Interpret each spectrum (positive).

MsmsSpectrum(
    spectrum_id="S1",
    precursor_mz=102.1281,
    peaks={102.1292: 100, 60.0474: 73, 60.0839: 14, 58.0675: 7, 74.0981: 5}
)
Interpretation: Best ion formula, uncertain: C6H16N+. Eluted at 226 s.

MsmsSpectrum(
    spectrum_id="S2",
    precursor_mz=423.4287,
    peaks={324.3278: (100, "C21H42NO+ (C6H13N lost)"), 423.4314: (12, "C27H55N2O+ (precursor)"), 336.1962: 7, 340.1843: 5, 59.0610: 3}
)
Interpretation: Best ion formula, uncertain: C27H55N2O+. A better scan would help confirm this. Eluted at 265 s.
Possible structures for C27H54N2O [M+H]+ (probability): 1-(2,2,4,4,6-pentamethyl-1,3-diazinan-1-yl)octadecan-1-one, CCCCCCCCCCCCCCCCCC(=O)N1C(C)CC(C)(C)NC1(C)C: 0.15; other: 0.85

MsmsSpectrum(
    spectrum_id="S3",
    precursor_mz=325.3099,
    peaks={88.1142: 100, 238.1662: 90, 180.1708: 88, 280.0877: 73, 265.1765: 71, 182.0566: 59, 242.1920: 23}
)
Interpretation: Best ion formula, uncertain: C21H41O2+. A better scan would help confirm this. Eluted at 239 s.

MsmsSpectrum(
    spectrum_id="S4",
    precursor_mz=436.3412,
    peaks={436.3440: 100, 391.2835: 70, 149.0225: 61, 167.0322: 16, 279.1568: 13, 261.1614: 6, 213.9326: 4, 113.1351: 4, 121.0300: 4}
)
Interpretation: Best ion formula, uncertain: C26H46NO4+. The call may need more than this one scan. Eluted at 242 s.

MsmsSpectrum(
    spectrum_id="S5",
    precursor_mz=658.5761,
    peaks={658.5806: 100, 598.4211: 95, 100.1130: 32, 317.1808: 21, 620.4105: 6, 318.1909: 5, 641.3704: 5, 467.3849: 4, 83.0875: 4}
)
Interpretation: Best ion formula, uncertain: C42H76NO4+. A better scan would help confirm this. Eluted at 238 s.

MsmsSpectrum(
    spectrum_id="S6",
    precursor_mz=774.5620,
    peaks={756.5557: (100, "C42H79NO8P+ (H2O lost)"), 774.5691: (24, "C42H81NO9P+ (precursor)"), 184.0732: (19, "C5H15NO4P+")}
)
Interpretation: A weak lead: PC 34:2;O, C42H80NO9P, [M+H]+. A better scan would help confirm this. Eluted at 241 s.

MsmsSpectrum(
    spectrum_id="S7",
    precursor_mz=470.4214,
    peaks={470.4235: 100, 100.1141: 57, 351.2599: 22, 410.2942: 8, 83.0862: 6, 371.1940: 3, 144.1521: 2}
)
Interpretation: The ion is C28H56NO4+. A better scan would help confirm this. Eluted at 250 s.

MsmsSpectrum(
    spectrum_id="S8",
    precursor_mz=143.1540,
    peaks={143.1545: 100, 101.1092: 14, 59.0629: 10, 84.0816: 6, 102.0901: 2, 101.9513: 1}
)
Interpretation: Best ion formula, uncertain: C8H19N2+. Another ion of the same compound would help confirm this. Eluted at 224 s.

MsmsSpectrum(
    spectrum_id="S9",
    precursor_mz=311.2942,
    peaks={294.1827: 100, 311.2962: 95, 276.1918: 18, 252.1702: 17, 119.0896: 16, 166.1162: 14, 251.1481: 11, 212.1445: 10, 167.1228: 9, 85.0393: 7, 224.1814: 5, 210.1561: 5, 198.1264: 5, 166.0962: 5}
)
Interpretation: The ion is C20H39O2+. A better scan would help confirm this. Eluted at 234 s.

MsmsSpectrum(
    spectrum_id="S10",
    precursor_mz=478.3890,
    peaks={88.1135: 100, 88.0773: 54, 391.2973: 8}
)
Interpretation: Best ion formula, uncertain: C29H52NO4+. A better scan would help confirm this. Eluted at 243 s.

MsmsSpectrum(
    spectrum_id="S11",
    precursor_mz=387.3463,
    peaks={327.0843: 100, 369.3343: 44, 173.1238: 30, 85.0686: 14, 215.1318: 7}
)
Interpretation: The ion is C23H47O4+. A better scan would help confirm this. Much of the strong signal is not assigned to this ion. Eluted at 239 s.

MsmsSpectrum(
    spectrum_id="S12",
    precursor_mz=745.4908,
    peaks={219.1751: (100, "C15H23O+"), 745.4931: (88, "C44H65N4O6+ (precursor)"), 728.4681: (13, "C44H62N3O6+ (NH3 lost)"), 163.1119: (4, "C11H15O+")}
)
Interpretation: Tentatively CC(C)(C)c1cc(Cn2c(=O)n(Cc3cc(C(C)(C)C)c(O)c(C(C)(C)C)c3)c(=O)n(Cc3cc(C(C)(C)C)c(O)c(C(C)(C)C)c3)c2=O)ccc1O (C44H61N3O6, [M+NH4]+). Likely class: Benzene and substituted derivatives. Eluted at 250 s.
Possible structures for C44H61N3O6 [M+NH4]+ (probability): CC(C)(C)c1cc(Cn2c(=O)n(Cc3cc(C(C)(C)C)c(O)c(C(C)(C)C)c3)c(=O)n(Cc3cc(C(C)(C)C)c(O)c(C(C)(C)C)c3)c2=O)ccc1O: 0.67; other: 0.33

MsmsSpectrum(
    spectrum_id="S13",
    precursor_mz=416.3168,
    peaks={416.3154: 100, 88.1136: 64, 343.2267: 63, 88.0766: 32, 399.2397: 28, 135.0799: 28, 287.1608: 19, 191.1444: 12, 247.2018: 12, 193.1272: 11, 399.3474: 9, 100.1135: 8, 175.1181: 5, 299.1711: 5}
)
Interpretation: The ion is C26H42NO3+. A better scan would help confirm this. Eluted at 257 s.

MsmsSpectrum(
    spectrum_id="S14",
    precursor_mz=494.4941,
    peaks={322.3488: (100, "C22H44N+"), 340.3594: (48, "C22H46NO+"), 476.3544: 35, 494.4897: (32, "C32H64NO2+ (precursor)"), 100.1144: 16, 459.3528: 10, 420.3161: 7, 464.1807: 6, 476.3203: 3}
)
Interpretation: Best ion formula, uncertain: C32H64NO2+. Eluted at 225 s.

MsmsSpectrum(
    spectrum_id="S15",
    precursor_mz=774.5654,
    peaks={756.5549: (100, "C42H79NO8P+ (H2O lost)"), 774.5646: (59, "C42H81NO9P+ (precursor)"), 184.0729: (23, "C9H12O4+•")}
)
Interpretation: Probably PC 34:2;O, C42H80NO9P, as [M+H]+. Eluted at 261 s.

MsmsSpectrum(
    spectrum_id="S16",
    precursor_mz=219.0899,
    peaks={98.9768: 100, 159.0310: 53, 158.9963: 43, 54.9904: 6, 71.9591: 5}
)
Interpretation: Likely metal adduct ion. Eluted at 237 s.

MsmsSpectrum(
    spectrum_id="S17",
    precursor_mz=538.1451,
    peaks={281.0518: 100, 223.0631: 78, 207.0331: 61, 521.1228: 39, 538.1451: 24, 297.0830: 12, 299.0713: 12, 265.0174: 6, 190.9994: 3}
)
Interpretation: Likely siloxane background ion. Eluted at 260 s.

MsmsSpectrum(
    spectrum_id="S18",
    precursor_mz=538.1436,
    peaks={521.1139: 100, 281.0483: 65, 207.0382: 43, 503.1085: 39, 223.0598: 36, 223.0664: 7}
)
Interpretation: Likely siloxane background ion. Eluted at 237 s.

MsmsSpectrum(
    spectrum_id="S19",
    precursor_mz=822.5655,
    peaks={804.5554: (100, "C46H79NO8P+ (H2O lost)"), 822.5650: (81, "C46H81NO9P+ (precursor)"), 184.0735: (22, "C5H15NO4P+")}
)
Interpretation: Probably PC 38:6;O, C46H80NO9P, as [M+H]+. Eluted at 261 s.

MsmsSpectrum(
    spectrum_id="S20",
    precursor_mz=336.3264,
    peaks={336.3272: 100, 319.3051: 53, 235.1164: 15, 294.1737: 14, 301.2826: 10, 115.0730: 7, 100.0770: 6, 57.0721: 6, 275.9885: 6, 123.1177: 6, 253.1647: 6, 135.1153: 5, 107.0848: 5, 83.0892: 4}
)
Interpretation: The ion is C22H42NO+. A better scan would help confirm this. Eluted at 227 s.

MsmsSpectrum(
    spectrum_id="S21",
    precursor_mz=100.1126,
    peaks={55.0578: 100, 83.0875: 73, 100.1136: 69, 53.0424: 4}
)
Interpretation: The ion is C6H14N+. Eluted at 224 s.

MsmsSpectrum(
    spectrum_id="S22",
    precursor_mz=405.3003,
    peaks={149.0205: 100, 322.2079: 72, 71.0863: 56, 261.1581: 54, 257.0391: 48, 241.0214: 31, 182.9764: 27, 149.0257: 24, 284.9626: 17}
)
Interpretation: The ion is C25H41O4+. A better scan would help confirm this. Eluted at 252 s.

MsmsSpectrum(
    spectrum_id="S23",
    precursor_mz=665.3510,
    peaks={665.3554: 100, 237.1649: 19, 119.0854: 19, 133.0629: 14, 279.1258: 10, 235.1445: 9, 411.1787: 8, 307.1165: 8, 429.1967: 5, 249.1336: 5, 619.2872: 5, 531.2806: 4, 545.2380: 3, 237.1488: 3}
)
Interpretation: Low-mass fragments fit 119.0854 C9H11+. No confident formula. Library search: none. Eluted at 250 s.

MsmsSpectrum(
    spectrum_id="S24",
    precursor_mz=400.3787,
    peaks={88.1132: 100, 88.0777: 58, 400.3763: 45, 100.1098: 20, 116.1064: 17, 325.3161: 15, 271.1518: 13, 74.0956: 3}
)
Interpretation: Ion C24H50NO3+, likely [M+H]+ of C24H49NO3; structure open. Eluted at 259 s.

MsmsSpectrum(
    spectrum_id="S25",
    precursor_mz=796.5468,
    peaks={796.5495: (100, "C42H80NNaO9P+ (precursor)"), 778.5347: (25, "C42H78NNaO8P+ (H2O lost)"), 737.4763: (22, "C39H71NaO9P+ (C3H9N lost)"), 613.4771: 11, 184.0727: (8, "C9H12O4+•"), 737.5379: 1, 778.5893: 1, 778.4824: 1, 736.2774: 1}
)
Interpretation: A weak lead: PC 34:2;O, C42H80NO9P, [M+Na]+. Another ion of the same compound would help confirm this. Eluted at 261 s.

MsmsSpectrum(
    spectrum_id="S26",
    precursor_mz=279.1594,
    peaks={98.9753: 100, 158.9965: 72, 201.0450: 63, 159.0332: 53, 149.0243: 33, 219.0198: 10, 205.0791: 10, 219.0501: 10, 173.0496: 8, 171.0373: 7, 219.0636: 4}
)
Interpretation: Probably not a sample metabolite as such: calcium adduct ion, CaC10H27N2O4+. Eluted at 242 s.

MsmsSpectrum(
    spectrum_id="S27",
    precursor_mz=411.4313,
    peaks={324.3271: (100, "C21H42NO+ (C5H13N lost)"), 88.1128: (40, "C5H14N+"), 312.3276: (23, "C20H42NO+ (C6H13N lost)"), 411.4341: (20, "C26H55N2O+ (precursor)"), 100.1127: (12, "C6H14N+"), 393.2506: 9, 310.1735: 8, 393.3758: 7, 311.2886: 6, 353.2215: 6, 312.1967: 6, 394.3052: 6, 195.1213: 5, 275.2675: 4}
)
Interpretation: Best ion formula, uncertain: C26H55N2O+. Eluted at 264 s.
Possible structures for C26H55N2O [M]+ (probability): diethyl-methyl-[3-(octadecanoylamino)propyl]azanium, CCCCCCCCCCCCCCCCCC(=O)NCCC[N+](C)(CC)CC: 0.15; dimethyl-[3-(octadecanoylamino)propyl]-propan-2-ylazanium, CCCCCCCCCCCCCCCCCC(=O)NCCC[N+](C)(C)C(C)C: 0.03; other: 0.82

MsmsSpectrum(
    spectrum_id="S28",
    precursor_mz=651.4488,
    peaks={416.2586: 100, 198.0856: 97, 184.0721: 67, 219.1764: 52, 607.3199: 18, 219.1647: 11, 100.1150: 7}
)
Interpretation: A weak lead: SM 31:6;O2, C36H63N2O6P, [M+H]+. Eluted at 265 s.

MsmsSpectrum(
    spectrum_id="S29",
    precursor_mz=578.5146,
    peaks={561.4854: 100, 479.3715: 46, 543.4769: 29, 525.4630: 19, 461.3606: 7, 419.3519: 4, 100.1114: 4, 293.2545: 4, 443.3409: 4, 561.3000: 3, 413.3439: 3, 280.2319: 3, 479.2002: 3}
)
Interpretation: Best ion formula, uncertain: C36H68NO4+. A better scan would help confirm this. Eluted at 260 s.

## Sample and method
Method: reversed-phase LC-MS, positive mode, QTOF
Run type: pooled QC
Study: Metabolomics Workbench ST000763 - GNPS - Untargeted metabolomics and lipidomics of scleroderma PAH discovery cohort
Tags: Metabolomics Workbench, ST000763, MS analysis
